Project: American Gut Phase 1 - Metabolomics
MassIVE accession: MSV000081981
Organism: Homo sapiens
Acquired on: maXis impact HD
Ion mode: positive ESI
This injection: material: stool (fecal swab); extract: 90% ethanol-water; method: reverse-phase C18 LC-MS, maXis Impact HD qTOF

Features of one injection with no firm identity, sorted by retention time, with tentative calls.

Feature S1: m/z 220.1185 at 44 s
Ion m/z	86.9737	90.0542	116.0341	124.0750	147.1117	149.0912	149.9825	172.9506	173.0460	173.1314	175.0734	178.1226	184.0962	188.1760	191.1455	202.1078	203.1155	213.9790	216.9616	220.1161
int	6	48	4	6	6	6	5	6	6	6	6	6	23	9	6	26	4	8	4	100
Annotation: Neutral losses: H2O to 202.1078. Candidate ion formulas, none certain: C9H18NO5+, score 0.88. The first would be C9H17NO5 as [M+H]+. Under C9H18NO5+: main product ions: 202.1078 C9H16NO4+, 184.0962 C9H14NO3+, 124.0750 C7H10NO+, 116.0341 C4H6NO3+, 90.0542 C3H8NO2+. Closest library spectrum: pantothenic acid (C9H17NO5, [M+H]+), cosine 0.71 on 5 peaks; too weak to name it.

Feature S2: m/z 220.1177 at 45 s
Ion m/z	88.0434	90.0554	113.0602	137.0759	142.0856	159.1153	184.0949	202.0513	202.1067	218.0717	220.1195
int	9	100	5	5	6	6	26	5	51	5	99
annotation	-	C3H8NO2+	C6H9O2+	-	C7H12NO2+ (C2H6O3 lost)	-	-	-	C9H16NO4+ (H2O lost)	-	C9H18NO5+ (precursor)
Annotation: [M+H]+ of C9H17NO5, probably pantothenic acid, CC(C)(CO)C(O)C(=O)NCCC(=O)O.
Chance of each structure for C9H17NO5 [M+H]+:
- pantothenic acid, CC(C)(CO)C(O)C(=O)NCCC(=O)O 0.88
- other 0.12

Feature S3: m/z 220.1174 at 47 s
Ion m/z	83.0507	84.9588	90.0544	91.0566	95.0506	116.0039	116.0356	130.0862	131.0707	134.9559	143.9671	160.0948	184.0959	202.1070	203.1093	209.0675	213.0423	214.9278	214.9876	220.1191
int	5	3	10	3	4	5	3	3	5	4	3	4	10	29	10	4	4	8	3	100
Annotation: Likely formula C9H17NO5 ([M+H]+, ion C9H18NO5+).

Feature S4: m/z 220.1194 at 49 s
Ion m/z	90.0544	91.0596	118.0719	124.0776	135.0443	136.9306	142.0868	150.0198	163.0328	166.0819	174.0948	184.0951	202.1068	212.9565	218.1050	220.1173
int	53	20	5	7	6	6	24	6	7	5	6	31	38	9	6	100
annotation	C3H8NO2+	-	-	-	C8H7O2+ (CH11NO3 lost)	-	C7H12NO2+ (C2H6O3 lost)	-	-	-	-	-	C9H16NO4+ (H2O lost)	-	-	C9H18NO5+ (precursor)
Annotation: [M+H]+ of C9H17NO5, probably pantothenic acid, CC(C)(CO)C(O)C(=O)NCCC(=O)O. Likely class: Organooxygen compounds. This scan alone may not settle the call.
Chance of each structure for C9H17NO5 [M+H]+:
- pantothenic acid, CC(C)(CO)C(O)C(=O)NCCC(=O)O 0.85
- other 0.15

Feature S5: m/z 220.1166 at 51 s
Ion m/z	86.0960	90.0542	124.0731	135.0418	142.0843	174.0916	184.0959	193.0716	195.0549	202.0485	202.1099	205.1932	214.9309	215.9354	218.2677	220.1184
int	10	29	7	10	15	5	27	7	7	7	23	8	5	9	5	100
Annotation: Tentative composition C9H18NO5+.

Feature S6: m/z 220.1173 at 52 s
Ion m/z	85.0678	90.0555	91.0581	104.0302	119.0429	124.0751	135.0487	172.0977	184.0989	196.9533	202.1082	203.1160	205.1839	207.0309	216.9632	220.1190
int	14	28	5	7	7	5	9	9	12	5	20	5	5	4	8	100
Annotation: Likely formula C9H17NO5 ([M+H]+, ion C9H18NO5+).

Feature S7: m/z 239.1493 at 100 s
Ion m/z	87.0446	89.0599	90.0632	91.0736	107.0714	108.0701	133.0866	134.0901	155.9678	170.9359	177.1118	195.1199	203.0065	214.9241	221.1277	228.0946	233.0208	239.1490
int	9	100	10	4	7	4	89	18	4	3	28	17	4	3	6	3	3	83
annotation	C4H7O2+	C4H9O2+ (piece *CCOCCO)	-	-	-	-	-	-	-	-	C8H17O4+ (piece *CCOCCOCCOCCO)	-	-	-	-	-	-	C10H23O6+ (precursor)
Annotation: [M+H]+ of C10H22O6, probably pentaethylene glycol, OCCOCCOCCOCCOCCO. Likely class: Organooxygen compounds. This scan alone may not settle the call.
Chance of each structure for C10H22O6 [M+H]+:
- pentaethylene glycol, OCCOCCOCCOCCOCCO 0.86
- other 0.14

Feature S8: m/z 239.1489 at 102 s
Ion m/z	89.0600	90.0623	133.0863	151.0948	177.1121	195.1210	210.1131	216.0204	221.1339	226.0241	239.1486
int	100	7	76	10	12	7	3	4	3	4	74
annotation	C4H9O2+ (piece *CCOCCO)	-	-	-	C8H17O4+ (piece *CCOCCOCCOCCO)	-	-	-	-	-	C10H23O6+ (precursor)
Annotation: [M+H]+ of C10H22O6, probably pentaethylene glycol, OCCOCCOCCOCCOCCO. Likely class: Organooxygen compounds. This scan alone may not settle the call.
Chance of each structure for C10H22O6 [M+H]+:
- pentaethylene glycol, OCCOCCOCCOCCOCCO 0.86
- other 0.14

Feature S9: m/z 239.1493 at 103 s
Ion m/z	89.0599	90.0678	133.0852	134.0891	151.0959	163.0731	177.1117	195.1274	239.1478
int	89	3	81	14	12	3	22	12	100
annotation	C4H9O2+ (piece *CCOCCO)	-	-	-	C6H15O4+ (piece *OCCOCCOCCO)	-	C8H17O4+ (piece *CCOCCOCCOCCO)	-	C10H23O6+ (precursor)
Annotation: [M+H]+ of C10H22O6, probably pentaethylene glycol, OCCOCCOCCOCCOCCO. Likely class: Organooxygen compounds.
Chance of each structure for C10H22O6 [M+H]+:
- pentaethylene glycol, OCCOCCOCCOCCOCCO 0.74
- other 0.26

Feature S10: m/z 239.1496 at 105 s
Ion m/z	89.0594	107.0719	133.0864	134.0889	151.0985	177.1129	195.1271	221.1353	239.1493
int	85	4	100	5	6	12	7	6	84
annotation	C4H9O2+ (piece *CCOCCO)	-	-	-	-	C8H17O4+ (piece *CCOCCOCCOCCO)	-	-	C10H23O6+ (precursor)
Annotation: [M+H]+ of C10H22O6, probably pentaethylene glycol, OCCOCCOCCOCCOCCO. Likely class: Organooxygen compounds.
Chance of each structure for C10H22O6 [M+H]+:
- pentaethylene glycol, OCCOCCOCCOCCOCCO 0.75
- other 0.25

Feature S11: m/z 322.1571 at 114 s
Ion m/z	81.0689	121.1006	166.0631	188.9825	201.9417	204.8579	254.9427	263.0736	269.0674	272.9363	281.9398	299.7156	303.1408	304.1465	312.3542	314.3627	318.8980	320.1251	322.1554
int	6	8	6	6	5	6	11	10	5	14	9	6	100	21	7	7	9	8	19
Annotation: Tentative composition C19H20N3O2+. This scan alone may not settle the call.

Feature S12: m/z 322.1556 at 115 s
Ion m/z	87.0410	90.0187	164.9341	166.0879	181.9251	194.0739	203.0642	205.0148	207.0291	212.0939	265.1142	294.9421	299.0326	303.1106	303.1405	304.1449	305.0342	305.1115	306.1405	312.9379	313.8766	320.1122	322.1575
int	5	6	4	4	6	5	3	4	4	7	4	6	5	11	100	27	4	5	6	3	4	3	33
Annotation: Tentative composition C19H20N3O2+. This scan alone may not settle the call.

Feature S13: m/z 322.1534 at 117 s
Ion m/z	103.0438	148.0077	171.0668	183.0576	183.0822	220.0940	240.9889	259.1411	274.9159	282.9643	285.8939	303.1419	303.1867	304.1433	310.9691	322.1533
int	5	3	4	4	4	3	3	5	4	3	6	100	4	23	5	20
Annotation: Tentative composition C19H20N3O2+. This scan alone may not settle the call.

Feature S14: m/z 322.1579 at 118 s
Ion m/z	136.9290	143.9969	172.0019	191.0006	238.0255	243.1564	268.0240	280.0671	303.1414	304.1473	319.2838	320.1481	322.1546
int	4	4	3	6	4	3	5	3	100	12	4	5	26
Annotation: Candidate ion formulas, none certain: C16H24N3O2S+, score 0.11. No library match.

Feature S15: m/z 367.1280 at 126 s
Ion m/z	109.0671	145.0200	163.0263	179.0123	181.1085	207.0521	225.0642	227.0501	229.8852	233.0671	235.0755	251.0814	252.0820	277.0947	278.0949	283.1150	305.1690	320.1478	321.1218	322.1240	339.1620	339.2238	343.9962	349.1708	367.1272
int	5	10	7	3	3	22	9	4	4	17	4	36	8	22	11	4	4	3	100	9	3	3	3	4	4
annotation	-	-	-	-	-	C10H9NO4+•	-	-	-	C12H11NO4+•	C16H11O2+	C15H11N2O2+	-	C14H15NO5+•	C18H14O3+•	-	-	-	C19H17N2O3+ (CH2O2 lost)	-	-	-	-	-	C20H19N2O5+ (precursor)
Annotation: Tentative composition C20H19N2O5+. This scan alone may not settle the call.

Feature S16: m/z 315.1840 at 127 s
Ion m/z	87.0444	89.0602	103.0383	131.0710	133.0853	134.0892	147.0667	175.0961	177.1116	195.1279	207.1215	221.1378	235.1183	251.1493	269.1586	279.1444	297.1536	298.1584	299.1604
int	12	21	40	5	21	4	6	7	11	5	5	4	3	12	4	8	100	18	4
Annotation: Likely magnesium adduct ion: MgC15H31O3S+.

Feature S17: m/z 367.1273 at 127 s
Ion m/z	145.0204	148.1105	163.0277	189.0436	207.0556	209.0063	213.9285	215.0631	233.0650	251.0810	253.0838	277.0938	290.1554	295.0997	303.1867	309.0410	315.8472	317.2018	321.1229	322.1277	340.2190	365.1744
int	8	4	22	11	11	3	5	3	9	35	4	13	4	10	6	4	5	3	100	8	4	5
annotation	-	-	-	-	C13H7N2O+	-	-	-	-	C15H11N2O2+	-	C14H15NO5+•	-	-	-	-	-	-	C19H17N2O3+ (CH2O2 lost)	-	-	-
Annotation: Tentative composition C20H19N2O5+. This scan alone may not settle the call.

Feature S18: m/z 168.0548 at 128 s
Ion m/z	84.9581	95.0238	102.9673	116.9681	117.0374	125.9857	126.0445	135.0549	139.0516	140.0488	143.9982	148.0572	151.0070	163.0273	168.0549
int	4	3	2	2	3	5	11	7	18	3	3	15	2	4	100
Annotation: Neutral losses: C2H2O to 126.0445. No confident formula. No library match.

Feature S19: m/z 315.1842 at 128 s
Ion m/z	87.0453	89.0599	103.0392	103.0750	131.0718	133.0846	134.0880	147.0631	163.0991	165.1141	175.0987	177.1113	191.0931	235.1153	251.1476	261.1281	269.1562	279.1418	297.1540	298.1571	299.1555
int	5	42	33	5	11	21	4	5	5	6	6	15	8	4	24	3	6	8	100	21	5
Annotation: Likely magnesium adduct ion: MgC15H31O3S+.
